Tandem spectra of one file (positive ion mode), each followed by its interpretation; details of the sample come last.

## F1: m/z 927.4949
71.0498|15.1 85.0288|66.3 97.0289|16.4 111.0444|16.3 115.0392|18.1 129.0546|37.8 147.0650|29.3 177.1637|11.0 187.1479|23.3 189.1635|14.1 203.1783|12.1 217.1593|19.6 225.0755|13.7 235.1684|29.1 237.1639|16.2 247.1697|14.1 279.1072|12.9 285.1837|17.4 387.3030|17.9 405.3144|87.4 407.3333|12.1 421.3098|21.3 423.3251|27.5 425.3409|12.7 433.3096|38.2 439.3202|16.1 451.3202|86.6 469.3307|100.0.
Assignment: Best ion formula, uncertain: C47H75O18+. tR 330 s.
Peaks: 469.3307: C30H45O4+ | 451.3202: C30H43O3+ | 439.3202: C29H43O3+ | 433.3096: C30H41O2+ | 425.3409: C29H45O2+ | 423.3251: C29H43O2+ | 421.3098: C29H41O2+ | 407.3333: C29H43O+ | 405.3144: C29H41O+ | 387.3030: C29H39+ | 285.1837: C19H25O2+ | 279.1072: C11H19O8+ | 247.1697: C16H23O2+ | 237.1639: C18H21+ | 235.1684: C15H23O2+ | 225.0755: C11H13O5+ | 217.1593: C15H21O+ | 147.0650: C6H11O4+ | 129.0546: C6H9O3+ | 115.0392: C5H7O3+ | 111.0444: C6H7O2+ | 97.0289: C5H5O2+ | 85.0288: C4H5O2+ | 71.0498: C4H7O+

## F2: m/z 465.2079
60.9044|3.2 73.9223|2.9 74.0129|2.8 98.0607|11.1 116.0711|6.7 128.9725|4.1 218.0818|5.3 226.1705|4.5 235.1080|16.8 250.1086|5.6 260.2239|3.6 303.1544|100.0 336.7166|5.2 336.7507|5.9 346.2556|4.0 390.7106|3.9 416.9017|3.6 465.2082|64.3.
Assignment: Tentatively COC1=C(NC(CCC(N)=O)COC2OC(CO)C(O)C(O)C2O)CC(O)(CO)CC1=O or a related isomer (C19H32N2O11, [M+H]+). tR 112 s.
Peaks: 465.2082: C19H33N2O11+ precursor | 303.1544: C13H23N2O6+ (loss of C6H10O5) | 250.1086: C13H16NO4+ | 235.1080: C12H15N2O3+ | 218.0818: C12H12NO3+ | 116.0711: C5H10NO2+ | 98.0607: C5H8NO+
Structure candidates for C19H32N2O11 [M+H]+, most likely first: COC1=C(NC(CCC(N)=O)COC2OC(CO)C(O)C(O)C2O)CC(O)(CO)CC1=O 38% | COC1=C(NC(CCC(N)=O)COC2C(CO)OC(O)C(O)C2O)CC(O)(CO)CC1=O 18% | COC1=C(NC(CO)CCC(N)=O)CC(CO)(OC2C(CO)OC(O)C(O)C2O)CC1=O 3% | none of these 41%

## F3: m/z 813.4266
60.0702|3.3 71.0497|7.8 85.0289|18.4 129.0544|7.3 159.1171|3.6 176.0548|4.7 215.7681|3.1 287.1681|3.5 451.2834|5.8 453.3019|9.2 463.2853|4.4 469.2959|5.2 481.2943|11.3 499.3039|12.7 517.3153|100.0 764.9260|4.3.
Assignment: Best ion formula, uncertain: C41H65O16+. tR 321 s.
Peaks: 517.3153: C30H45O7+ | 499.3039: C30H43O6+ | 481.2943: C30H41O5+ | 469.2959: C29H41O5+ | 453.3019: C29H41O4+ | 451.2834: C29H39O4+ | 129.0544: C6H9O3+ | 85.0289: C4H5O2+ | 71.0497: C4H7O+

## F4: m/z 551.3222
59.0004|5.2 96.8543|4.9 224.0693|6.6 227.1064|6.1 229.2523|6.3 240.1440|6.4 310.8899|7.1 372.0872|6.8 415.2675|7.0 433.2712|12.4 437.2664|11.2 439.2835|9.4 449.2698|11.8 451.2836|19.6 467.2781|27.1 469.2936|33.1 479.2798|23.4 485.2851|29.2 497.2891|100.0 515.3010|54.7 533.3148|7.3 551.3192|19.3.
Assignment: C30H47O9+; most likely C30H46O9 as [M+H]+. No structure assigned. tR 305 s.
Peaks: 551.3192: C30H47O9+ precursor | 515.3010: C30H43O7+ (loss of 2 H2O) | 497.2891: C30H41O6+ (loss of 3 H2O) | 479.2798: C30H39O5+ (loss of H8O4) | 469.2936: C29H41O5+ (loss of CH6O4) | 467.2781: C29H39O5+ (loss of CH8O4) | 451.2836: C29H39O4+ (loss of CH8O5) | 449.2698: C29H37O4+ (loss of CH10O5) | 439.2835: C28H39O4+ (loss of C2H8O5) | 415.2675: C22H39O7+ (loss of C8H8O2) | 229.2523: C15H33O+ | 227.1064: C15H15O2+

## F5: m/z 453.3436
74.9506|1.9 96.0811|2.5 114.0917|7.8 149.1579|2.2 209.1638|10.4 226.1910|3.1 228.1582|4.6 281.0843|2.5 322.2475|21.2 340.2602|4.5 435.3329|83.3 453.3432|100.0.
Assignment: Tentatively O=C1CCCCCNC(=O)CCCCCNC(=O)CCCCCNC(=O)CCCCCN1 (C24H44N4O4, [M+H]+). tR 257 s.
Peaks: 453.3432: C24H45N4O4+ precursor | 435.3329: C24H43N4O3+ (loss of H2O) | 340.2602: C18H34N3O3+ (loss of C6H11NO) | 114.0917: C6H12NO+
Structure candidates for C24H44N4O4 [M+H]+, most likely first: O=C1CCCCCNC(=O)CCCCCNC(=O)CCCCCNC(=O)CCCCCN1 63% | none of these 37%

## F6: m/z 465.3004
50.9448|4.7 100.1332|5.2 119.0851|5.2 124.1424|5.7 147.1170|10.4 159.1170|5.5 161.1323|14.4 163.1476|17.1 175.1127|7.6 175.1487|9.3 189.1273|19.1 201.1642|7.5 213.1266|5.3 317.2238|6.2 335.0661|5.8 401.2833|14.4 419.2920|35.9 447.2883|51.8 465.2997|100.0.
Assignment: Best ion formula, uncertain: C30H41O4+. tR 323 s.
Peaks: 465.2997: C30H41O4+ precursor | 447.2883: C30H39O3+ (loss of H2O) | 401.2833: C29H37O+ (loss of CH2O2 + H2O) | 213.1266: C15H17O+ | 189.1273: C13H17O+ | 175.1127: C12H15O+ | 161.1323: C12H17+ | 159.1170: C12H15+ | 147.1170: C11H15+ | 119.0851: C9H11+

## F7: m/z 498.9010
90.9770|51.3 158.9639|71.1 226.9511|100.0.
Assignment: Probably not a sample metabolite as such: salt cluster ion, C7H3O10F6Na6+. tR 106 s.

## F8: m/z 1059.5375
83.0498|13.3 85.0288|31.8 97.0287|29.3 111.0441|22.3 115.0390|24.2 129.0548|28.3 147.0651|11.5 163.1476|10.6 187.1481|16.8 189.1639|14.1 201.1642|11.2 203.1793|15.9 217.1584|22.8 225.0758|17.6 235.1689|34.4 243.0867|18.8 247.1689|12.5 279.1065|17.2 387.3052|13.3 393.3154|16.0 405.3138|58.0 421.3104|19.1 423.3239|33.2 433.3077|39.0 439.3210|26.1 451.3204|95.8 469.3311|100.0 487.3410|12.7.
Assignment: C52H83O22+; most likely C52H82O22 as [M+H]+. No structure assigned. Likely class: Prenol lipids. tR 328 s.
Peaks: 487.3410: C30H47O5+ | 469.3311: C30H45O4+ | 451.3204: C30H43O3+ | 439.3210: C29H43O3+ | 421.3104: C29H41O2+ | 405.3138: C29H41O+ | 393.3154: C28H41O+ | 387.3052: C29H39+ | 279.1065: C11H19O8+ | 247.1689: C16H23O2+ | 243.0867: C11H15O6+ | 235.1689: C15H23O2+ | 225.0758: C11H13O5+ | 217.1584: C15H21O+ | 203.1793: C15H23+ | 147.0651: C6H11O4+ | 129.0548: C6H9O3+ | 115.0390: C5H7O3+ | 111.0441: C6H7O2+ | 97.0287: C5H5O2+ | 85.0288: C4H5O2+ | 83.0498: C5H7O+

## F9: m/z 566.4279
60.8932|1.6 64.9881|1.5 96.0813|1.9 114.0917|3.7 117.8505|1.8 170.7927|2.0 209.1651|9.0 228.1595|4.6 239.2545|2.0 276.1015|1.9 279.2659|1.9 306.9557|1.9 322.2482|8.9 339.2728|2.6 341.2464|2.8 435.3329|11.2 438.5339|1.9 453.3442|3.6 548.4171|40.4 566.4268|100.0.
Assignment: Tentatively O=C1CCCCCNC(=O)CCCCCNC(=O)CCCCCNC(=O)CCCCCNC(=O)CCCCCN1 (C30H55N5O5, [M+H]+). tR 271 s.
Peaks: 566.4268: C30H56N5O5+ precursor | 548.4171: C30H54N5O4+ (loss of H2O) | 453.3442: C24H45N4O4+ (loss of C6H11NO) | 435.3329: C24H43N4O3+ (loss of C6H13NO2) | 322.2482: C18H32N3O2+ | 276.1015: C18H14NO2+ | 228.1595: C12H22NO3+ | 209.1651: C12H21N2O+ | 114.0917: C6H12NO+ | 96.0813: C6H10N+
Structure candidates for C30H55N5O5 [M+H]+, most likely first: O=C1CCCCCNC(=O)CCCCCNC(=O)CCCCCNC(=O)CCCCCNC(=O)CCCCCN1 55% | none of these 45%

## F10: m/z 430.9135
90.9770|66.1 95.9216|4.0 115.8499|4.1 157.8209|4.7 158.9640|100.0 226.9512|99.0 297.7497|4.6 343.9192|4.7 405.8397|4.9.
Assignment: Likely inorganic or metal-containing ion. tR 108 s.

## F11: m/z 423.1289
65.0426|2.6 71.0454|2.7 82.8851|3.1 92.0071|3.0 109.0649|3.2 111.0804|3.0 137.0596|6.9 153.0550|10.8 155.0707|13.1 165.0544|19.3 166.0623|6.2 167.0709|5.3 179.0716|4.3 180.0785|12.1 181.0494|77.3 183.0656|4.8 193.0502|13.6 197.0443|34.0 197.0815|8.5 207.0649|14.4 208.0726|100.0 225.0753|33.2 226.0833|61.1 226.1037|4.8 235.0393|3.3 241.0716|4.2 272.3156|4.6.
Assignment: Tentatively COc1cc(C(=O)C(CO)Oc2c(OC)cc(C(=O)O)cc2OC)cc(OC)c1O or a related isomer (C20H22O10, [M+H]+). tR 306 s.
Peaks: 241.0716: C11H13O6+ (loss of C9H10O4) | 226.0833: C11H14O5+• | 225.0753: C11H13O5+ (loss of C9H10O5) | 208.0726: C11H12O4+• | 207.0649: C11H11O4+ | 197.0815: C10H13O4+ | 197.0443: C9H9O5+ | 193.0502: C10H9O4+ | 183.0656: C9H11O4+ | 181.0494: C9H9O4+ | 180.0785: C10H12O3+• | 167.0709: C9H11O3+ | 165.0544: C9H9O3+ | 155.0707: C8H11O3+ | 153.0550: C8H9O3+ | 137.0596: C8H9O2+
Structure candidates for C20H22O10 [M+H]+, most likely first: COc1cc(C(=O)C(CO)Oc2c(OC)cc(C(=O)O)cc2OC)cc(OC)c1O 46% | none of these 54%

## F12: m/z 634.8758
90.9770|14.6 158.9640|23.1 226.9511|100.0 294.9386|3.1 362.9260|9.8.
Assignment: Likely inorganic or metal-containing ion. tR 106 s.

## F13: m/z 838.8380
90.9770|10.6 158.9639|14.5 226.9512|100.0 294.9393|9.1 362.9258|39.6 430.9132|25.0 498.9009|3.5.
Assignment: Probably not a sample metabolite as such: salt cluster ion, C12H8O20F6Na11+. A better scan would help confirm this. tR 107 s.

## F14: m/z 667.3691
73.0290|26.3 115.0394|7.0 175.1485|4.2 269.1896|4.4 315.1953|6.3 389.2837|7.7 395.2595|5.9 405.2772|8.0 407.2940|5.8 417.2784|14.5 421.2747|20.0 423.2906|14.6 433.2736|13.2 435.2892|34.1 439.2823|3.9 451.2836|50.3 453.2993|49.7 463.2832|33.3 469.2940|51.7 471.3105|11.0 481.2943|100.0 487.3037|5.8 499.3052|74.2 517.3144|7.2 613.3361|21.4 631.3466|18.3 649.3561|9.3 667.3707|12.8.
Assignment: Precursor loses 2 H2O to 631.3466, 3 H2O to 613.3361. Low-mass fragments fit 115.0394 C5H7O3+, 73.0290 C3H5O2+. No confident formula. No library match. tR 327 s.

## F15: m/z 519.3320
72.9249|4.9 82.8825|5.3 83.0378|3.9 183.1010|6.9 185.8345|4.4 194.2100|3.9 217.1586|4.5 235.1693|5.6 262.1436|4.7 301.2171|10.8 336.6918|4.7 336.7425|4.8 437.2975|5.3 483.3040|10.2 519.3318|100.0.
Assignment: Ion formula C30H47O7+; adduct and structure open. A better scan would help confirm this. tR 304 s.

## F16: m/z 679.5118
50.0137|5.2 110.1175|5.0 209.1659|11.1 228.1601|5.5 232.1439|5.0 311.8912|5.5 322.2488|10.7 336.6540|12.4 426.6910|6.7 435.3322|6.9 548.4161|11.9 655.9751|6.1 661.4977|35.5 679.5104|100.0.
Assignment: Best ion formula, uncertain: C36H67N6O6+. A better scan would help confirm this. tR 280 s.

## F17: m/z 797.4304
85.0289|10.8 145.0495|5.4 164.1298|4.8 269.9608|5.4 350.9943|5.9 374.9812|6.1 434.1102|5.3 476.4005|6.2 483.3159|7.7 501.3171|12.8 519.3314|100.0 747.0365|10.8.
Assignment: C41H65O15+; most likely C41H64O15 as [M+H]+. No structure assigned. tR 325 s.
Peaks: 519.3314: C30H47O7+ | 483.3159: C23H47O10+ | 145.0495: C6H9O4+ | 85.0289: C4H5O2+
Structure candidates for C41H64O15 [M+H]+, most likely first: CC(C)C1=CC(=O)C(C)(C2C(O)CC3(C)C4CC(O)C5(O)C(CCC(OC6OCC(O)C(O)C6OC6OC(C)C(O)C(O)C6O)C5(C)C)C4(C)C(=O)CC23C)O1 (in silico) 10% | none of these 90%

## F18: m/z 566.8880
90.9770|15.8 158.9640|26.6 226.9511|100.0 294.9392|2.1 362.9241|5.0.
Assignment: Likely inorganic or metal-containing ion. tR 107 s.

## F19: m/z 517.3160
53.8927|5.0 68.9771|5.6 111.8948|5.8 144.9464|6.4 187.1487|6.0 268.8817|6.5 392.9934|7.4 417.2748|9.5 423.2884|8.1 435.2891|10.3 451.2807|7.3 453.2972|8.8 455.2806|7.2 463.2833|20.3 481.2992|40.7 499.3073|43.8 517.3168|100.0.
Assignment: Ion formula C30H45O7+; adduct and structure open. A better scan would help confirm this. tR 316 s.

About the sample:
Species: Synsepalum dulcificum
Mass spectrometer: Orbitrap Fusion
This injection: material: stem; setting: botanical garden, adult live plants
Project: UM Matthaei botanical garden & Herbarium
Tags: Plant peptides
Repository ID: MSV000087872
